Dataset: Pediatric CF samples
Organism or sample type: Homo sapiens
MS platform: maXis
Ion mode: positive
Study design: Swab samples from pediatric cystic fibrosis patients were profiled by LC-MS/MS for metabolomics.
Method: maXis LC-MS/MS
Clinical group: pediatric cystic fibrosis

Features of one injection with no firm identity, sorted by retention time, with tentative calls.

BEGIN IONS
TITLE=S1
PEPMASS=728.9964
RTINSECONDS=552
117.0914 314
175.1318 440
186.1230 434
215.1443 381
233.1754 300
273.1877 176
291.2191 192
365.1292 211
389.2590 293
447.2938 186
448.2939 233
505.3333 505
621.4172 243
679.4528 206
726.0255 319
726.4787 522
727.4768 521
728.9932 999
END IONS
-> By mass alone: 117.0914 C6H13O2+. No confident formula. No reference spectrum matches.

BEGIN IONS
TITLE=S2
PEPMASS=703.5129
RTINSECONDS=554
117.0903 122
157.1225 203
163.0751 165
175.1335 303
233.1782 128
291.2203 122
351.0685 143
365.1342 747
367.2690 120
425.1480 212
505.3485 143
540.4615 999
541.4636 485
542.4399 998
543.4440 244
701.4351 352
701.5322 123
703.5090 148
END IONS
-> By mass alone: 157.1225 C9H17O2+. No confident formula. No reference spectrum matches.

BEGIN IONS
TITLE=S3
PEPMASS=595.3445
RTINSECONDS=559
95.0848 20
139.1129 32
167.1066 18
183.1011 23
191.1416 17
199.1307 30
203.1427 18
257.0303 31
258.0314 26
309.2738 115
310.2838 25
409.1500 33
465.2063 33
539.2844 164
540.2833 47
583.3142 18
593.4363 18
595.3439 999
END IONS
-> Precursor loses C4H8 to 539.2844. By mass alone: 95.0848 C7H11+. No confident formula. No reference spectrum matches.

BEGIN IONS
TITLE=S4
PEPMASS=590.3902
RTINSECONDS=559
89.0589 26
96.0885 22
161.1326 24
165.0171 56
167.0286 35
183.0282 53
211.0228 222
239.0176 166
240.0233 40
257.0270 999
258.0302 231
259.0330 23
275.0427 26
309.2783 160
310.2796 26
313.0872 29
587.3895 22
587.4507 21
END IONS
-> Ion formula probably C30H56NO10+.

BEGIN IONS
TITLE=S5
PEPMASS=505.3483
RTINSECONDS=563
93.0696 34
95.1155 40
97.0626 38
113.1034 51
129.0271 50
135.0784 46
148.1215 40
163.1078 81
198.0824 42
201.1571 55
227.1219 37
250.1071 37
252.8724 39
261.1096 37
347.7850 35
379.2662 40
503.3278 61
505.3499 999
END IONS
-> Ion formula probably C28H50NaO6+. This scan alone may not settle the call.

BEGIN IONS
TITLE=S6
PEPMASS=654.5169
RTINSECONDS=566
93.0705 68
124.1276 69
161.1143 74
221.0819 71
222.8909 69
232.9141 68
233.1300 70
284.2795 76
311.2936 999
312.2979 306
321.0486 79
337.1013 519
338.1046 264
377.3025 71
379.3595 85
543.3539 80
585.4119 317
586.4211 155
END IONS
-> Ion formula probably C34H72NO10+. This scan alone may not settle the call.

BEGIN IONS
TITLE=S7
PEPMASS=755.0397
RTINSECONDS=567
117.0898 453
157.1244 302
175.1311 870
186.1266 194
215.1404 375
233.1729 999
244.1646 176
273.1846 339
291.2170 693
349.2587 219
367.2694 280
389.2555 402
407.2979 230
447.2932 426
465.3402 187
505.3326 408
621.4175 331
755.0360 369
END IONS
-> No confident formula. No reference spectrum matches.

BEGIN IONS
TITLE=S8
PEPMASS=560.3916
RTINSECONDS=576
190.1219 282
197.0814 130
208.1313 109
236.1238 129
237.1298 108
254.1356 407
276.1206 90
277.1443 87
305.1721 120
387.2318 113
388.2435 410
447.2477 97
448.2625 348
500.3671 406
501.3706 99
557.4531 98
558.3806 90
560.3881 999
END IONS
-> C31H55NNaO6+; most likely C31H55NO6 as [M+Na]+. No structure assigned. This scan alone may not settle the call.
Annotated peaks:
- 190.1219 C12H16NO+
- 236.1238 C11H19NNaO3+
- 254.1356 C11H21NNaO4+
- 276.1206 C13H19NNaO4+
- 305.1721 C16H26NaO4+
- 388.2435 C21H35NNaO4+ (C10H20O2 lost)
- 500.3671 C29H51NNaO4+ (C2H4O2 lost)
- 560.3881 C31H55NNaO6+ precursor

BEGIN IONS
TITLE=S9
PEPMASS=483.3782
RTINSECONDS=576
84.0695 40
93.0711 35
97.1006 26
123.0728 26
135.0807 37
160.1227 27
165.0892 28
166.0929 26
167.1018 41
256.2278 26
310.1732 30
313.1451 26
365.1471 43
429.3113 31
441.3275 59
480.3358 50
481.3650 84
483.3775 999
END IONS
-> Ion formula probably C30H52NaO3+. This scan alone may not settle the call.

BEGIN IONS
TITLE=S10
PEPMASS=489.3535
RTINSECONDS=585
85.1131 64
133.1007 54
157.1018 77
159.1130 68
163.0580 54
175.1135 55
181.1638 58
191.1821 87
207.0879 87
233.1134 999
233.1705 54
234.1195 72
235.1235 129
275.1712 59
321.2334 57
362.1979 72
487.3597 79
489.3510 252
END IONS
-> C28H50NaO5+; most likely C28H50O5 as [M+Na]+. No structure assigned. This scan alone may not settle the call.
Annotated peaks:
- 133.1007 C10H13+
- 233.1134 C12H18NaO3+
- 489.3510 C28H50NaO5+ precursor

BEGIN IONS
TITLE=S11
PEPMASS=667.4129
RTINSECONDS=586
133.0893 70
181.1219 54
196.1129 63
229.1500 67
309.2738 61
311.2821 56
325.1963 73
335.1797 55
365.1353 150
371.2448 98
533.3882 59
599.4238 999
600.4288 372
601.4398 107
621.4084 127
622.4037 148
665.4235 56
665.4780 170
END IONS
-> Ion formula probably C38H60NaO8+. This scan alone may not settle the call.
Annotated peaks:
- 181.1219 C11H17O2+
- 325.1963 C16H30NaO5+
- 335.1797 C26H23+
- 621.4084 C37H58NaO6+ (CH2O2 lost)

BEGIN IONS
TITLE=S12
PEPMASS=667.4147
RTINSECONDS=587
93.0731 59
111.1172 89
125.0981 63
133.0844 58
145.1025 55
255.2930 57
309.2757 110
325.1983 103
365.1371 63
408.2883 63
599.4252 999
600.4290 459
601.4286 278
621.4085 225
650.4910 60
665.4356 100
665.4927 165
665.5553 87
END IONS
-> Ion formula probably C38H60NaO8+. This scan alone may not settle the call.
Annotated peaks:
- 111.1172 C8H15+
- 309.2757 C18H38NaO2+
- 365.1371 C22H21O5+
- 621.4085 C37H58NaO6+ (CH2O2 lost)

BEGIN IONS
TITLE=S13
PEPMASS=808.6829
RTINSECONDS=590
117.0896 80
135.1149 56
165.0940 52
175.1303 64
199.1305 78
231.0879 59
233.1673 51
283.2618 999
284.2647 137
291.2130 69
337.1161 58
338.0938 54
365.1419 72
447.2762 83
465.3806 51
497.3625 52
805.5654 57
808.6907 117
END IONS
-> [M+NH4]+ of C45H90O10; a weak lead is CCCCCCCCCCCCCCCC(=O)OCCOCCOCCOCCOCCOCCOCCOCCOCCCCCCCCCCCCC or something close to it. This scan alone may not settle the call.
Annotated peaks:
- 283.2618 C18H35O2+
- 808.6907 C45H94NO10+ precursor
Candidates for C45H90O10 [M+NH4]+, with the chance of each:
- CCCCCCCCCCCCCCCC(=O)OCCOCCOCCOCCOCCOCCOCCOCCOCCCCCCCCCCCCC: 70%
- other: 30%

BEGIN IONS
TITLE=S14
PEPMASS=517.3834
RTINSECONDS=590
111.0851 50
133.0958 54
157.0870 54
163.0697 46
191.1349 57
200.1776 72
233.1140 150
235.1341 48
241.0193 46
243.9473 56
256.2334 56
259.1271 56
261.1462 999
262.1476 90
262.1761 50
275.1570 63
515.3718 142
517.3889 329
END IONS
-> C30H54NaO5+; most likely C30H54O5 as [M+Na]+. No structure assigned. This scan alone may not settle the call.
Annotated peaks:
- 233.1140 C12H18NaO3+
- 261.1462 C14H22NaO3+
- 517.3889 C30H54NaO5+ precursor

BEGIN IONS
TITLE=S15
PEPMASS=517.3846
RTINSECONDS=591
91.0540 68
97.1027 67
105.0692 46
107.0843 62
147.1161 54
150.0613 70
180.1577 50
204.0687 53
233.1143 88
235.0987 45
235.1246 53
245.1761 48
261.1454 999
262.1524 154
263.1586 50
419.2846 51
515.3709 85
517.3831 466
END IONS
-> C30H54NaO5+; most likely C30H54O5 as [M+Na]+. No structure assigned. This scan alone may not settle the call.
Annotated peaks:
- 91.0540 C7H7+
- 105.0692 C8H9+
- 107.0843 C8H11+
- 147.1161 C11H15+
- 233.1143 C12H18NaO3+
- 261.1454 C14H22NaO3+
- 517.3831 C30H54NaO5+ precursor

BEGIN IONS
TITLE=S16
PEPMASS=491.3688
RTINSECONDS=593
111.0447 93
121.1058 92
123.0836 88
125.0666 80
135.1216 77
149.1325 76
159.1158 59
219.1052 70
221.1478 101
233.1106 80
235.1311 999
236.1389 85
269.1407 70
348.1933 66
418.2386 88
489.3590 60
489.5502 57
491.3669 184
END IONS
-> By mass alone: 159.1158 C12H15+, 149.1325 C11H17+. No confident formula. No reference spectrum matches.

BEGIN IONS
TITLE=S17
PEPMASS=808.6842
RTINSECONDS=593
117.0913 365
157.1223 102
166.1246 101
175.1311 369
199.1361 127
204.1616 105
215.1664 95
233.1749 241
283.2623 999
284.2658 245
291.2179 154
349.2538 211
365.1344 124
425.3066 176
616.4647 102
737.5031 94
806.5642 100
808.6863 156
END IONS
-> [M+NH4]+ of C45H90O10; a weak lead is CCCCCCCCCCCCCCCC(=O)OCCOCCOCCOCCOCCOCCOCCOCCOCCCCCCCCCCCCC or something close to it. This scan alone may not settle the call.
Annotated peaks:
- 117.0913 C6H13O2+
- 157.1223 C9H17O2+
- 233.1749 C12H25O4+
- 283.2623 C18H35O2+
- 291.2179 C18H29NO2+•
- 808.6863 C45H94NO10+ precursor
Candidates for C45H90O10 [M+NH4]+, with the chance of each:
- CCCCCCCCCCCCCCCC(=O)OCCOCCOCCOCCOCCOCCOCCOCCOCCCCCCCCCCCCC: 69%
- other: 31%

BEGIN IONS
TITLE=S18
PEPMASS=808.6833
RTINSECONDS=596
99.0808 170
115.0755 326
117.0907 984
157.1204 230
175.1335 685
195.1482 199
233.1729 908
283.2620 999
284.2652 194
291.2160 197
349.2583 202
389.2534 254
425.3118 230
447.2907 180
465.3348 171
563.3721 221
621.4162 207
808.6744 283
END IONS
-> Ion formula probably C45H94NO10+. This scan alone may not settle the call.
Annotated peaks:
- 99.0808 C6H11O+
- 115.0755 C6H11O2+
- 117.0907 C6H13O2+
- 233.1729 C12H25O4+
- 283.2620 C18H35O2+
- 291.2160 C15H31O5+
- 349.2583 C18H37O6+
- 389.2534 C20H37O7+

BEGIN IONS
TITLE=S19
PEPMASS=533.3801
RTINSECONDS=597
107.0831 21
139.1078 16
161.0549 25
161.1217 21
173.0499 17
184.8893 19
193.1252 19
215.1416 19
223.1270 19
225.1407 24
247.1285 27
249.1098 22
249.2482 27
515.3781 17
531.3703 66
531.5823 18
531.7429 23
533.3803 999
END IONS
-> Ion formula probably C30H54NaO6+. Another ion of the same compound would help confirm this.

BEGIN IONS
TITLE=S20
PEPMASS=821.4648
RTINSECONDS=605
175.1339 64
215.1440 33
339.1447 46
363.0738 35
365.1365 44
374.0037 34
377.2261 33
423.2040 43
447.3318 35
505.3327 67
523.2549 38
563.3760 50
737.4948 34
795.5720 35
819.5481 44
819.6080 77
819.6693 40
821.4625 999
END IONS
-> Ion formula probably C42H70NaO14+. This scan alone may not settle the call.

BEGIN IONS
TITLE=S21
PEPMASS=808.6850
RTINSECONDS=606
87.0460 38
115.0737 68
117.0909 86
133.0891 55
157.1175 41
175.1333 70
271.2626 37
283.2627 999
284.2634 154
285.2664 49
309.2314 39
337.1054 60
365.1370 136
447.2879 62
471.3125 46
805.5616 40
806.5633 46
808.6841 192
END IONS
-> [M+NH4]+ of C45H90O10; a weak lead is CCCCCCCCCCCCCCCC(=O)OCCOCCOCCOCCOCCOCCOCCOCCOCCCCCCCCCCCCC or something close to it. This scan alone may not settle the call.
Annotated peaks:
- 117.0909 C6H13O2+
- 175.1333 C9H19O3+
- 283.2627 C18H35O2+
- 808.6841 C45H94NO10+ precursor
Candidates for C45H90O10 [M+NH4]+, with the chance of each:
- CCCCCCCCCCCCCCCC(=O)OCCOCCOCCOCCOCCOCCOCCOCCOCCCCCCCCCCCCC: 70%
- other: 30%

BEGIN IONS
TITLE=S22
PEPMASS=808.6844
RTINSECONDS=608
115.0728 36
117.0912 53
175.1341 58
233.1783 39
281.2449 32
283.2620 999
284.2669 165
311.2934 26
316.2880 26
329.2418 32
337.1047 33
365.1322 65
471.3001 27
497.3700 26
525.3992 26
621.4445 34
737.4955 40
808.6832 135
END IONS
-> [M+NH4]+ of C45H90O10; a weak lead is CCCCCCCCCCCCCCCC(=O)OCCOCCOCCOCCOCCOCCOCCOCCOCCCCCCCCCCCCC or something close to it. This scan alone may not settle the call.
Annotated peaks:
- 117.0912 C6H13O2+
- 283.2620 C18H35O2+
- 808.6832 C45H94NO10+ precursor
Candidates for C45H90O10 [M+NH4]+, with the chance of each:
- CCCCCCCCCCCCCCCC(=O)OCCOCCOCCOCCOCCOCCOCCOCCOCCCCCCCCCCCCC: 70%
- other: 30%

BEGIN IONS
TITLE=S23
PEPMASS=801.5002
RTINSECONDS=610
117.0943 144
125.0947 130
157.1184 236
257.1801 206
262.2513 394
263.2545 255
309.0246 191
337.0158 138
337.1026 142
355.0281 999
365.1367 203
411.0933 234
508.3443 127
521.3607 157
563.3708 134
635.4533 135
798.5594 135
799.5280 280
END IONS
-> Ion formula probably C42H73O14+. This scan alone may not settle the call.

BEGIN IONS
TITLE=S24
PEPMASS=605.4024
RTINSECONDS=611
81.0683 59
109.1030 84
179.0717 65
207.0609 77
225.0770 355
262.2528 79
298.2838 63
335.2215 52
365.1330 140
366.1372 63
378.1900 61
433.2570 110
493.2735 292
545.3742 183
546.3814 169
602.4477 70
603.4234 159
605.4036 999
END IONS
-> Ion formula probably C33H58NaO8+. This scan alone may not settle the call.

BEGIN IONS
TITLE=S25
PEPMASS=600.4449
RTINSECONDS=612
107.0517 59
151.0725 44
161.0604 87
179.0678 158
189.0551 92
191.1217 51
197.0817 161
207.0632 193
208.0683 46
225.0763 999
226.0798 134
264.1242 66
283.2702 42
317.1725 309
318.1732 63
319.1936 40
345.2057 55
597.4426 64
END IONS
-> Ion formula probably C33H62NO8+. This scan alone may not settle the call.
